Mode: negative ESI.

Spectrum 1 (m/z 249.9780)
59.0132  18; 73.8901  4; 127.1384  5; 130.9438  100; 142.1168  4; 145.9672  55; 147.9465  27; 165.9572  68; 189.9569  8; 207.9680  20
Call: Reads as inorganic or metal-containing ion. Estimated probability 0.80. RT 37.8 min.

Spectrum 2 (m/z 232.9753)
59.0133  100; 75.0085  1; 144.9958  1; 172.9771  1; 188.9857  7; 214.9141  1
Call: Low-mass fragments fit 59.0133 C2H3O2-. Tentative formulas, best first: C7H5O7S- (80% of fragment height). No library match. RT 37.8 min.

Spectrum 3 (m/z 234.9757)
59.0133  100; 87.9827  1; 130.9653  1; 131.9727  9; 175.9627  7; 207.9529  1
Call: Low-mass fragments fit 59.0133 C2H3O2-. Tentative formulas, best first: C6H4ClN2O6- (94% of fragment height). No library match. RT 37.8 min.

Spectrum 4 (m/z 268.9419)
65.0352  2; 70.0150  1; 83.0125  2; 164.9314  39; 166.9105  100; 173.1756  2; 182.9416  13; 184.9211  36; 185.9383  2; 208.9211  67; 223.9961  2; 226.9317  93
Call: Reads as inorganic or metal-containing ion. Estimated probability 0.80. RT 37.9 min.

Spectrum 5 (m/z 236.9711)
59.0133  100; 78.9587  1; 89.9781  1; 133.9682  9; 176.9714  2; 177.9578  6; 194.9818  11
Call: Low-mass fragments fit 59.0133 C2H3O2-. Tentative formulas, best first: C6H5O8S- (80% of fragment height). The first would be C6H6O8S as [M-H]-. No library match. RT 37.9 min.

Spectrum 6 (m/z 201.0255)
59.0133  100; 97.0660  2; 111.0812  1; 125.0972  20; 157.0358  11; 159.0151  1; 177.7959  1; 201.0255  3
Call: Losses from the precursor: CO2 to 157.0358. Tentative formulas, best first: C5H13O4S2- (44% of fragment height). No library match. RT 37.9 min.

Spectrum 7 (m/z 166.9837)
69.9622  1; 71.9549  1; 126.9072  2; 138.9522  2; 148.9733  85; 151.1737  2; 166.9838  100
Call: Likely iron adduct ion: FeC3H11O2S-. A better scan would help confirm this. Estimated probability 0.80. RT 37.9 min.

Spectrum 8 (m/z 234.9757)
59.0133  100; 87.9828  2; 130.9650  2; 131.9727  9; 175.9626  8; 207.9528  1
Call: Low-mass fragments fit 59.0133 C2H3O2-. Tentative formulas, best first: C6H4ClN2O6- (94% of fragment height). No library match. RT 38.0 min.

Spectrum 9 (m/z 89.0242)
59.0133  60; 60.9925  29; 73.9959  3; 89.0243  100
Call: Tentative composition C3H5O3-. Estimated probability 0.73. RT 38.0 min.
Structure candidates for C3H6O3 [M-H]-, most likely first: Methoxyacetic acid, COCC(=O)O 0.04; oxetane-2,2-diol, OC1(O)CCO1 0.04; 2-methyloxirane-2,3-diol, CC1(O)OC1O 0.04; Glyceraldehyde, O=CC(O)CO 0.04; oxetane-2,4-diol, OC1CC(O)O1 0.04; something else 0.80
Annotated peaks: 59.0133: C2H3O2- (CH2O lost); 60.9925: CHO3- (C2H4 lost); 89.0243: C3H5O3- precursor

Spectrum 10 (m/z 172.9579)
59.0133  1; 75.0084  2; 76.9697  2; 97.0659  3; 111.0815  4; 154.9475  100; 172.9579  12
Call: Reads as inorganic or metal-containing ion. Estimated probability 0.80. RT 38.0 min.

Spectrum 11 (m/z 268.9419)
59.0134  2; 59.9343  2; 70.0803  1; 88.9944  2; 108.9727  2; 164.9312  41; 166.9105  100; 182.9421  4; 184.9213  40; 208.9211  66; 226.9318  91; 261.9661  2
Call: Reads as inorganic or metal-containing ion. Estimated probability 0.80. RT 38.0 min.

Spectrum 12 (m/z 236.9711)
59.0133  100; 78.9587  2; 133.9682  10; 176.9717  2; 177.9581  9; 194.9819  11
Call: Low-mass fragments fit 59.0133 C2H3O2-. Tentative formulas, best first: C6H5O8S- (79% of fragment height). The first would be C6H6O8S as [M-H]-. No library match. RT 38.0 min.

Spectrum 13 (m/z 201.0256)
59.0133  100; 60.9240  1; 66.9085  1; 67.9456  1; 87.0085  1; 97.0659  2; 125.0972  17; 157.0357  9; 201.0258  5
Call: Tentative formulas, best first: C5H13O4S2- (49% of fragment height). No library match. RT 38.0 min.

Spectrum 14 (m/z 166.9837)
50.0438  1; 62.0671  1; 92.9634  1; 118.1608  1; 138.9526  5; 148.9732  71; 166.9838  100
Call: Reads as inorganic or metal-containing ion. Estimated probability 0.65. RT 38.0 min.

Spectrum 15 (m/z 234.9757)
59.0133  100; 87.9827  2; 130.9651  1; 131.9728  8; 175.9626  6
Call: Low-mass fragments fit 59.0133 C2H3O2-. Tentative formulas, best first: C6H4ClN2O6- (93% of fragment height). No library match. RT 38.1 min.

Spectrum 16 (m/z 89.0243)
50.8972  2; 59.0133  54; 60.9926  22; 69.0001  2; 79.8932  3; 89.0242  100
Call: Ion C3H5O3-, likely [M-H]- of C3H6O3; structure open. A better scan would help confirm this. Estimated probability 0.83. RT 38.1 min.
Structure candidates for C3H6O3 [M-H]-, most likely first: 3-hydroxypropionic acid, O=C(O)CCO 0.44; Dihydroxyacetone, O=C(CO)CO 0.12; oxetane-2,2-diol, OC1(O)CCO1 0.03; something else 0.41
Annotated peaks: 59.0133: C2H3O2- (CH2O lost); 60.9926: CHO3- (C2H4 lost); 89.0242: C3H5O3- precursor

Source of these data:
Organism or sample type: Mus musculus
MS platform: Thermo Exactive Plus Orbitrap
Preparation in this study: BMDMs stimulated 9 h, harvested in cold saline; three-phase chloroform/methanol/water extraction, aqueous phase dried; HILIC amide column, Q Exactive Orbitrap, positive and negative mode, data-dependent MS2.
Run details: method: HILIC, negative mode; time: 9 h; material: bone marrow-derived macrophages; treatment: cystine starvation; genotype: wild type
Study: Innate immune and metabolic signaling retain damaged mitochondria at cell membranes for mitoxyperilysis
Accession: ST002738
